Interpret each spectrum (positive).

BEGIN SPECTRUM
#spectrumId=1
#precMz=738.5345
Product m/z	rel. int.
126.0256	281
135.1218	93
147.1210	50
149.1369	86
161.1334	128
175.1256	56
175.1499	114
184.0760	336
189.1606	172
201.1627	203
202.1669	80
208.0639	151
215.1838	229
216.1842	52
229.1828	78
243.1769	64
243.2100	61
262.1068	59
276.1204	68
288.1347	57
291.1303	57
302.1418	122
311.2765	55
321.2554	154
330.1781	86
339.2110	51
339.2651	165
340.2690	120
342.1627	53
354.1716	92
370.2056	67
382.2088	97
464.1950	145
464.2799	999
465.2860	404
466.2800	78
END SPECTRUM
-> Tentatively the lipid PC O-34:5 (C42H76NO7P, [M+H]+). This scan alone may not settle the call. Confidence 0.61. Retention time: 501 s.

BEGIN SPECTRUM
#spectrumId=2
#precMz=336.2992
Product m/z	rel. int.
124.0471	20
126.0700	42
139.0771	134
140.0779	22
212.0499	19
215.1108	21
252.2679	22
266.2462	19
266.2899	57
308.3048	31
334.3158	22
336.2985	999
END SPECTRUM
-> Tentative composition C20H38N3O+. This scan alone may not settle the call. Retention time: 370 s.

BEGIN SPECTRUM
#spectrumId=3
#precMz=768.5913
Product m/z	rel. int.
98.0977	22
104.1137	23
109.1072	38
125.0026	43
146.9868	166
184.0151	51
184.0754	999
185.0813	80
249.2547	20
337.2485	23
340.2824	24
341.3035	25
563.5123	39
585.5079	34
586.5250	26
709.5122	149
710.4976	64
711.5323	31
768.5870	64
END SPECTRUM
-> C44H83NO7P+; most likely C44H82NO7P as [M+H]+. No structure assigned. Confidence 0.82. Retention time: 471 s.

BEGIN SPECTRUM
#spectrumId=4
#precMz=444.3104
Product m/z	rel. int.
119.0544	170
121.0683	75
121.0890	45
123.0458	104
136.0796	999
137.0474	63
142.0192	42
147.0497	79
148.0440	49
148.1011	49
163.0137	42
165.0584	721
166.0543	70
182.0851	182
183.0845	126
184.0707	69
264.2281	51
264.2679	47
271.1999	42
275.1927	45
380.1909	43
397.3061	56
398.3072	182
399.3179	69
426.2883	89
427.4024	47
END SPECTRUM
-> C27H42NO4+; most likely C27H41NO4 as [M+H]+. No structure assigned. Much of the strong signal is not assigned to this ion. Retention time: 398 s.

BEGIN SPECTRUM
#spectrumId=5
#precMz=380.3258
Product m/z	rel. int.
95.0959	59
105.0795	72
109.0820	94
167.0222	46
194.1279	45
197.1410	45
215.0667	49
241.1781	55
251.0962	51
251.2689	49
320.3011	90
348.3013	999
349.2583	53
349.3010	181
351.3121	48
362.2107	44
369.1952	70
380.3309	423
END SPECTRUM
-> Tentative composition C22H42N3O2+. This scan alone may not settle the call. Confidence 0.69. Retention time: 369 s.

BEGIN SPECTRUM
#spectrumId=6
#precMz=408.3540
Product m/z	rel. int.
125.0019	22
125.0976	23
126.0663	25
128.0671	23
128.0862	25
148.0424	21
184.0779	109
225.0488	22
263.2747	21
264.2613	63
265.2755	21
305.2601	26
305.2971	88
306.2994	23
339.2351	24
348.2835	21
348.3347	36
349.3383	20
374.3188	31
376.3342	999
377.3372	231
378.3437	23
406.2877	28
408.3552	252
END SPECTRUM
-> Tentative composition C24H46N3O2+. This scan alone may not settle the call. Confidence 0.70. Retention time: 386 s.

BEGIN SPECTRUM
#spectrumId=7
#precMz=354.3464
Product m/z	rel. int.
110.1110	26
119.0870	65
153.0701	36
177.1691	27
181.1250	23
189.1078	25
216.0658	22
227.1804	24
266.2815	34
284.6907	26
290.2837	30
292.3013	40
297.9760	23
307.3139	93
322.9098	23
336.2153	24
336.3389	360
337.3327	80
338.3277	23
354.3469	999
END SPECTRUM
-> Formula candidates: C21H44N3O+ (score 0.60, explains 52%). If right, neutral C21H43N3O, [M+H]+. Losses from the precursor: H2O to 336.3389. Retention time: 369 s.

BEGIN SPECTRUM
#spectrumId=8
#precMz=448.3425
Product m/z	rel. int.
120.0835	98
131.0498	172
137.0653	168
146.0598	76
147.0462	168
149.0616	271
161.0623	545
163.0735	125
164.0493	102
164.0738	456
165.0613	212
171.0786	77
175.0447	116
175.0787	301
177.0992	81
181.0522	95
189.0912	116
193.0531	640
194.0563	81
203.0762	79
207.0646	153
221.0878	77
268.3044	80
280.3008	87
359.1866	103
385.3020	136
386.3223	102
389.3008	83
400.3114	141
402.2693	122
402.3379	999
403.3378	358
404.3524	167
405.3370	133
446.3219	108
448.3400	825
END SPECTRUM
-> Tentative composition C27H46NO4+. Confidence 0.54. Retention time: 376 s.

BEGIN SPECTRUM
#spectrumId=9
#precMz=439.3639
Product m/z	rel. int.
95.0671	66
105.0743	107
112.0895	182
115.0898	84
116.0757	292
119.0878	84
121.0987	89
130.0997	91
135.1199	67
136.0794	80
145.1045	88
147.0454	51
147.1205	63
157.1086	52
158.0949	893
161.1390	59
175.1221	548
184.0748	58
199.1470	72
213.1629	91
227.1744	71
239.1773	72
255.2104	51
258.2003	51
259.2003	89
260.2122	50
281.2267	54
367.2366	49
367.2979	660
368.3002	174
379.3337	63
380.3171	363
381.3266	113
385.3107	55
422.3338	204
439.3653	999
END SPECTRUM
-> Likely the lipid FA 18:1 amide of arginine (C24H46N4O3, [M+H]+). This scan alone may not settle the call. Confidence 0.71. Retention time: 340 s.

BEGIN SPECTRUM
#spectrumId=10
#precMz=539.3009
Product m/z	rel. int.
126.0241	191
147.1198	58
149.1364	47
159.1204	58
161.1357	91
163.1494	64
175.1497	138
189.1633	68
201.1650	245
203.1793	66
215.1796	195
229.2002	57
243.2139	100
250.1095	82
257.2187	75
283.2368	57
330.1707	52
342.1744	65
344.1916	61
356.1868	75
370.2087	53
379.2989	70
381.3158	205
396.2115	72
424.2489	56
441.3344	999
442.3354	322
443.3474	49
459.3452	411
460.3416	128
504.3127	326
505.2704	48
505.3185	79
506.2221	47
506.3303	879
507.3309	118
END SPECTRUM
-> C27H48NaO7S+; most likely C27H48O7S as [M+Na]+. No structure assigned. Class: Steroids and steroid derivatives. Confidence 0.88. Retention time: 326 s.

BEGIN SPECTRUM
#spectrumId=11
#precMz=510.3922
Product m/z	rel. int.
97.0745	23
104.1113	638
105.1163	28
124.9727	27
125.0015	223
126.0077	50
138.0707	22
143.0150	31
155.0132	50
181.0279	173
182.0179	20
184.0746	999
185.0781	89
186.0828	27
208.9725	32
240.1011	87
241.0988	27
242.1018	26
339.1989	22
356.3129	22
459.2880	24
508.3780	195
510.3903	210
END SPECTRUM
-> Likely the lipid LPC O-18:0 (C26H56NO6P, [M+H]+). Confidence 0.72. Retention time: 401 s.

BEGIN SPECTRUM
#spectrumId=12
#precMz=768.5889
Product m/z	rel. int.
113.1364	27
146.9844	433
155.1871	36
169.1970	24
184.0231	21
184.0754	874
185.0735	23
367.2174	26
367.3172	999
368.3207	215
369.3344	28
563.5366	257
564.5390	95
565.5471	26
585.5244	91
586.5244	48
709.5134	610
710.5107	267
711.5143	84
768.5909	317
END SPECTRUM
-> C44H83NO7P+; most likely C44H82NO7P as [M+H]+. No structure assigned. Class: Glycerophospholipids. This scan alone may not settle the call. Confidence 0.85. Retention time: 480 s.

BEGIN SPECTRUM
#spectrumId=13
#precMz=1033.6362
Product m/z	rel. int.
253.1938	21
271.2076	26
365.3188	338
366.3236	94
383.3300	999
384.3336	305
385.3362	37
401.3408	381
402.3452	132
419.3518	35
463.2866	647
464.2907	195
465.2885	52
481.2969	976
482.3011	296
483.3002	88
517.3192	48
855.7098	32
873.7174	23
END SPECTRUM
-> Tentative composition C54H97O14S2+. Confidence 0.57. Retention time: 320 s.

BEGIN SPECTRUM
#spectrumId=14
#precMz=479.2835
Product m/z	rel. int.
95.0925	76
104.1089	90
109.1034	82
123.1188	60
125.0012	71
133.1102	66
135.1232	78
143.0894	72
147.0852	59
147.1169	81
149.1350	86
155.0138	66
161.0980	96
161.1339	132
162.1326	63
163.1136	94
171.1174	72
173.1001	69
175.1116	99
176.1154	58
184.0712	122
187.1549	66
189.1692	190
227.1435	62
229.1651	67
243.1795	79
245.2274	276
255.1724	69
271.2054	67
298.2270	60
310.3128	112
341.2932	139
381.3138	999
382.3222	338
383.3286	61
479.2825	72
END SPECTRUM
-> Small ions: 149.1350 C11H17+, 123.1188 C9H15+, 109.1034 C8H13+, 104.1089 C5H14NO+. Retention time: 379 s.

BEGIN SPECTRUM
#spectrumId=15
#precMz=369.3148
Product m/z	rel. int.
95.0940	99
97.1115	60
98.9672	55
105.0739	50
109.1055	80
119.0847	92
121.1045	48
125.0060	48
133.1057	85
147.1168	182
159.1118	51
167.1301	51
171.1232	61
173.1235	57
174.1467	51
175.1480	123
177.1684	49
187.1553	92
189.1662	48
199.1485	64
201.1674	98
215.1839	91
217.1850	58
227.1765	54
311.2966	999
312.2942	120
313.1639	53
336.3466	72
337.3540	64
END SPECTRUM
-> Tentative composition C26H41O+. This scan alone may not settle the call. Much of the strong signal is not assigned to this ion. Retention time: 393 s.

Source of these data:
Source given for the study: animalia
Acquired on: maXis
Preparation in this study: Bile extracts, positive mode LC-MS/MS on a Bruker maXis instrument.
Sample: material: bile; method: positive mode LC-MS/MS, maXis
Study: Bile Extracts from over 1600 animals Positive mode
